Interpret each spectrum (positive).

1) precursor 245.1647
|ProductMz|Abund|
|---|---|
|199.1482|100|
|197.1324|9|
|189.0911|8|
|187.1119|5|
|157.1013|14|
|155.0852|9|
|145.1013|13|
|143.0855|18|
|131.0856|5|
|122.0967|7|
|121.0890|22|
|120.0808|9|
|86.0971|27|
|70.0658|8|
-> Tentative composition C15H21N2O+. This scan alone may not settle the call. RT = 184 s

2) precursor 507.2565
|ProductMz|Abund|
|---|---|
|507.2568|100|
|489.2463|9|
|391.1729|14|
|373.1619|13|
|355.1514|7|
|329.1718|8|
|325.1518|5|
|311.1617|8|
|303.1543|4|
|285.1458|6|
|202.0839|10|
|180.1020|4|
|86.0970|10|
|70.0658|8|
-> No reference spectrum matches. No confident formula. Precursor loses H2O to 489.2463. Low-mass fragments fit 86.0970 C5H12N+. RT = 185 s

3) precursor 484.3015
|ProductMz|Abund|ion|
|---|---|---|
|484.3019|100|C24H42N3O7+ (precursor)|
|466.2915|22|C24H40N3O6+ (loss of H2O)|
|438.2968|16|C23H40N3O5+ (loss of CH2O2)|
|342.0731|18||
|340.0753|16||
|260.1182|37|C17H14N3+|
|180.1020|14|C10H14NO2+|
|156.0768|28|C6H10N3O2+|
|156.0111|25||
|110.0715|37|C5H8N3+|
|108.0447|13|C6H6NO+|
|95.0609|26|C5H7N2+|
|86.0970|18|C5H12N+|
|70.0659|15|C4H8N+|
-> Likely formula C24H41N3O7 ([M+H]+, ion C24H42N3O7+). Likely class: Carboxylic acids and derivatives. This scan alone may not settle the call. (p = 0.76). RT = 188 s

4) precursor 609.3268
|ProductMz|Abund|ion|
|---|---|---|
|609.3264|16|C33H45N4O7+ (precursor)|
|472.1532|9||
|454.1430|100||
|444.2132|7|C23H30N3O6+|
|344.1723|65|C19H24N2O4+•|
|343.1643|41|C16H25NO7+•|
|303.1715|10|C17H23N2O3+|
|180.1020|30|C10H14NO2+|
|129.1022|9|C6H13N2O+|
|120.0815|12|C8H10N+|
|86.0971|39|C5H12N+|
|84.0816|9|C5H10N+|
|72.0816|10|C4H10N+|
|70.0659|20|C4H8N+|
-> Tentative composition C33H45N4O7+. Likely class: Tetrapyrroles and derivatives. This scan alone may not settle the call. (p = 0.76). RT = 184 s

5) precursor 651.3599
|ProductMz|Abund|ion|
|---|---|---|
|482.2632|28|C24H38N2O8+•|
|387.1908|38|C21H27N2O5+|
|369.1818|52|C21H25N2O4+|
|359.1967|64|C20H27N2O4+|
|341.1860|100|C20H25N2O3+|
|339.1706|41|C20H23N2O3+|
|311.1750|86|C19H23N2O2+|
|264.1231|69|C14H18NO4+|
|229.1546|26|C11H21N2O3+|
|212.1280|35|C11H18NO3+|
|120.0809|26|C8H10N+|
|116.0709|49|C5H10NO2+|
|86.0970|72|C5H12N+|
|70.0658|41|C4H8N+|
-> Tentative composition C32H51N4O10+. (p = 0.64). RT = 185 s

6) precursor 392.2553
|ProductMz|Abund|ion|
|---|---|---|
|279.1704|4||
|261.1595|12|C15H21N2O2+|
|245.1846|7||
|233.1646|60|C14H21N2O+|
|227.1750|8|C12H23N2O2+|
|199.1807|26|C11H23N2O+|
|180.1017|3||
|166.0864|5|C9H12NO2+|
|132.1019|3||
|120.0810|95|C8H10N+|
|86.0970|100|C5H12N+|
|84.0813|5|C5H10N+|
|70.0660|7|C4H8N+|
-> [M+H]+ of C21H33N3O4; a weak lead is Leu-Ile-Phe, CCC(C)C(NC(=O)C(N)CC(C)C)C(=O)NC(Cc1ccccc1)C(=O)O or something close to it. Likely class: Polypeptides. (p = 0.52). RT = 188 s.
Candidates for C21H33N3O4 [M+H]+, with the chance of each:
Leu-Leu-Phe, CC(C)CC(N)C(=O)NC(CC(C)C)C(=O)NC(Cc1ccccc1)C(=O)O 14%
Ile-Leu-Phe, CCC(C)C(N)C(=O)NC(CC(C)C)C(=O)NC(Cc1ccccc1)C(=O)O 5%
Ile-Ile-Phe, CCC(C)C(N)C(=O)NC(C(=O)NC(Cc1ccccc1)C(=O)O)C(C)CC 4%
Leu-Ile-Phe, CCC(C)C(NC(=O)C(N)CC(C)C)C(=O)NC(Cc1ccccc1)C(=O)O 3%
not listed 74%

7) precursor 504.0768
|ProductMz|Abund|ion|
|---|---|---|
|504.0771|75|C22H19N5NaO4S2+ (precursor)|
|212.1035|46||
|182.0932|16|C8H12N3O2+|
|180.1019|43|C10H14NO2+|
|126.0915|13|C7H12NO+|
|124.0756|15|C7H10NO+|
|120.0811|39|C8H10N+|
|116.0710|17|C5H10NO2+|
|110.0715|13|C5H8N3+|
|86.0970|100||
|84.0813|22|C5H10N+|
|84.0451|12|C4H6NO+|
|72.0814|20|C4H10N+|
|70.0658|47|C4H8N+|
-> Likely formula C22H19N5O4S2 ([M+Na]+, ion C22H19N5NaO4S2+). Another ion of the same compound would help confirm this. (p = 0.75). RT = 187 s

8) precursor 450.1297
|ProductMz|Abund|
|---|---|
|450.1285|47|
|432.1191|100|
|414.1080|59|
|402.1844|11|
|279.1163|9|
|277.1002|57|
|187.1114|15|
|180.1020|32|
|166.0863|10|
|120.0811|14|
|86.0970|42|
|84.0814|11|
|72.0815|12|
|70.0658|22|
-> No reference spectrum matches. No confident formula. Precursor loses H2O to 432.1191. Low-mass fragments fit 120.0811 C8H10N+, 86.0970 C5H12N+, 84.0814 C5H10N+, 72.0815 C4H10N+, 70.0658 C4H8N+. RT = 186 s

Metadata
Source: Homo sapiens
MS platform: Q Exactive
Study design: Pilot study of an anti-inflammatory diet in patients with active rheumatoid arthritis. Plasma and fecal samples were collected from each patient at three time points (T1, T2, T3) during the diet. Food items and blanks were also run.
Time: visit T1
Material: feces
Method: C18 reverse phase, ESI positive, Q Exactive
Extract: methanol-water (1:1)
Treatment: anti-inflammatory diet
Clinical group: rheumatoid arthritis
Title: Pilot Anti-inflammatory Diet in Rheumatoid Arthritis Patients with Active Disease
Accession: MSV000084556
